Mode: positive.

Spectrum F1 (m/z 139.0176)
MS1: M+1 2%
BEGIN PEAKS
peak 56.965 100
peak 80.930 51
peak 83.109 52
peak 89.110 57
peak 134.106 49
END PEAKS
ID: Probably not a sample metabolite as such: calcium adduct ion, CaC4H7N2O+. A better scan would help confirm this. Confidence 0.90. tR 20.0 min. Energy setting: 40.

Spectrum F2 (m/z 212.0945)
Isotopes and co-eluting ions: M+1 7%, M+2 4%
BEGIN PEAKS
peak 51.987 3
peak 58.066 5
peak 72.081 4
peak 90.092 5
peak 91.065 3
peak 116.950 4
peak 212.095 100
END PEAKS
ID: [M+H]+ of C7H17NO4S; best candidate, uncertain: C[N+](C)(CCO)CCCS(=O)(=O)[O-]. Confidence 0.59. tR 20.8 min. Energy setting: 40.
Chance of each structure for C7H17NO4S [M+H]+: C[N+](C)(CCO)CCCS(=O)(=O)[O-]: 0.59; not listed: 0.41
Assigned peaks: 58.066 C3H8N+ loss of C4H10O4S; 72.081 C4H10N+ loss of C3H8O4S; 90.092 C4H12NO+ loss of C3H6O3S; 212.095 precursor

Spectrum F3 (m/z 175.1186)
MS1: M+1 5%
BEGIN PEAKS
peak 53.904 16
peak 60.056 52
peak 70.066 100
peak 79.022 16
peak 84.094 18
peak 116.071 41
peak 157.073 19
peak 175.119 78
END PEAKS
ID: Tentatively Arginine, NC(N)=NCCCC(N)C(=O)O or a related isomer (C6H14N4O2, [M+H]+). Confidence 0.53. tR 20.9 min. Energy setting: 40.
Chance of each structure for C6H14N4O2 [M+H]+: Arginine, NC(N)=NCCCC(N)C(=O)O: 0.43; not listed: 0.57
Assigned peaks: 70.066 C4H8N+ loss of C2H7N3O2; 116.071 C5H10NO2+ loss of CH5N3; 175.119 precursor

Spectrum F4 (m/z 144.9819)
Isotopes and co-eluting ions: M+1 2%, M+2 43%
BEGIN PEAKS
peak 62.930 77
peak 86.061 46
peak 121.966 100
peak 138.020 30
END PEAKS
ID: Reads as inorganic or metal-containing ion. Confidence 0.65. tR 21.2 min. Energy setting: 40.

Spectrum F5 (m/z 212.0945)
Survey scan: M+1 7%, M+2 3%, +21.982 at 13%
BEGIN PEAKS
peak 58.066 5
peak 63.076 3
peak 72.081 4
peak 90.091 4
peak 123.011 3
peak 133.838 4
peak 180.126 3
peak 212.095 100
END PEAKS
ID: Tentatively C[N+](C)(CCO)CCCS(=O)(=O)[O-] or a related isomer (C7H17NO4S, [M+H]+). Class: Organic sulfonic acids and derivatives. Confidence 0.50. tR 22.1 min. Energy setting: 40.
Chance of each structure for C7H17NO4S [M+H]+: C[N+](C)(CCO)CCCS(=O)(=O)[O-]: 0.39; not listed: 0.61
Assigned peaks: 58.066 C3H8N+ loss of C4H10O4S; 72.081 C4H10N+ loss of C3H8O4S; 90.091 C4H12NO+ loss of C3H6O3S; 123.011 C3H7O3S+ loss of C4H11NO; 212.095 precursor

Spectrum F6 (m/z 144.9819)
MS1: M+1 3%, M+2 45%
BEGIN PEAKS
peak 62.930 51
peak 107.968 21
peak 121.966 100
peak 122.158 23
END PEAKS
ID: Reads as inorganic or metal-containing ion. Confidence 0.65. tR 22.5 min. Energy setting: 40.

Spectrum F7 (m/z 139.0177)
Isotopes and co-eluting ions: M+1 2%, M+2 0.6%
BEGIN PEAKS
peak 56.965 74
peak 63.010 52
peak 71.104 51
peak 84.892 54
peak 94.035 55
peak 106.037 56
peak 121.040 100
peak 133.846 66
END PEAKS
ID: Probably not a sample metabolite as such: calcium adduct ion, CaC4H7N2O+. A better scan would help confirm this. Confidence 0.90. tR 22.6 min. Energy setting: 40.

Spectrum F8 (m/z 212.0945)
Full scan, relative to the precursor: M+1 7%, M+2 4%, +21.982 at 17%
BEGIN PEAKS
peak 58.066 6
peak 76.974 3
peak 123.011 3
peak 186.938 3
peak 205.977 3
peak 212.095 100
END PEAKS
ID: Tentative composition C7H18NO4S+. Confidence 0.54. tR 23.4 min. Energy setting: 40.
Chance of each structure for C7H17NO4S [M+H]+: 2-hydroxyethyl 3-(dimethylamino)propane-1-sulfonate, CN(C)CCCS(=O)(=O)OCCO: 0.12; C[N+](C)(CCO)CCCS(=O)(=O)[O-]: 0.04; not listed: 0.84
Assigned peaks: 58.066 C3H8N+ loss of C4H10O4S; 123.011 C3H7O3S+ loss of C4H11NO; 212.095 precursor

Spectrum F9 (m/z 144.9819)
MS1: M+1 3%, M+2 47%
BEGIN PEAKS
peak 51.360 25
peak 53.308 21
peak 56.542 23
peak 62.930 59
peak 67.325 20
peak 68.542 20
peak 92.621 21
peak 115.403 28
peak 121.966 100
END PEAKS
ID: Reads as inorganic or metal-containing ion. Confidence 0.80. tR 23.8 min. Energy setting: 40.

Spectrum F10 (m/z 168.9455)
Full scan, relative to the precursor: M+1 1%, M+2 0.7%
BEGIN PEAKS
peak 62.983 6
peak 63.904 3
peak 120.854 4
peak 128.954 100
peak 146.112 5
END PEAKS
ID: Reads as inorganic or metal-containing ion. Confidence 0.65. tR 24.3 min. Energy setting: 40.

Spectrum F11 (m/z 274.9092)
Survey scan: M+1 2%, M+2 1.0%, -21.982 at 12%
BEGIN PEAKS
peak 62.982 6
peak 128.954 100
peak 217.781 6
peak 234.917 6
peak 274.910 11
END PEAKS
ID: Reads as inorganic or metal-containing ion. Confidence 0.80. tR 24.4 min. Energy setting: 40.

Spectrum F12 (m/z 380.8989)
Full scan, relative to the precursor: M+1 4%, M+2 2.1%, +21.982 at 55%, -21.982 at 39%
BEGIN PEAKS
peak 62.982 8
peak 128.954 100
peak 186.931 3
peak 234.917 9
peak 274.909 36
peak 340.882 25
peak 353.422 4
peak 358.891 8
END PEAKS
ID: Reads as inorganic or metal-containing ion. Confidence 0.80. tR 24.4 min. Energy setting: 40.

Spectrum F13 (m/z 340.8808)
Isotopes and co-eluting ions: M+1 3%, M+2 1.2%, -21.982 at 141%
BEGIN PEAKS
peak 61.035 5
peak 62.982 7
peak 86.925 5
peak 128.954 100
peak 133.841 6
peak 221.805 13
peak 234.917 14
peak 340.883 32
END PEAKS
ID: Reads as inorganic or metal-containing ion. Confidence 0.80. tR 24.4 min. Energy setting: 40.

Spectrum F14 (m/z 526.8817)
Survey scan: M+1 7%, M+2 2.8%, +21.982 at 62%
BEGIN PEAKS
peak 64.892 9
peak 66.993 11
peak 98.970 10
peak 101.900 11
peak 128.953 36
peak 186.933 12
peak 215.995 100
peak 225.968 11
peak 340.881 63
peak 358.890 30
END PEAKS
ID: Reads as inorganic or metal-containing ion. Confidence 0.80. tR 24.4 min. Energy setting: 40.

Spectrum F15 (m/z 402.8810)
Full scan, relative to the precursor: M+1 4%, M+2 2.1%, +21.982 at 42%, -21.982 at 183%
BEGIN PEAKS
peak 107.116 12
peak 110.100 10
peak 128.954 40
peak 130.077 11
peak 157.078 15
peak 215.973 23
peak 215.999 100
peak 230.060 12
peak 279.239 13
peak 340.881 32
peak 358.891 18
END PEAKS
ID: Reads as inorganic or metal-containing ion. A better scan would help confirm this. Confidence 0.78. tR 24.4 min. Energy setting: 40.

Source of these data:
Acquired on: Thermo Q Exactive Orbitrap
Material: DMEM with 10% fetal bovine serum
Run type: medium control
Run details: group: VEH; chromatography: HILIC; SeQuant ZIC-pHILIC 5um polymer, 150x2.1mm
Project: Identifying a tryptophan derivative in hydrogen peroxide-treated cell culture medium
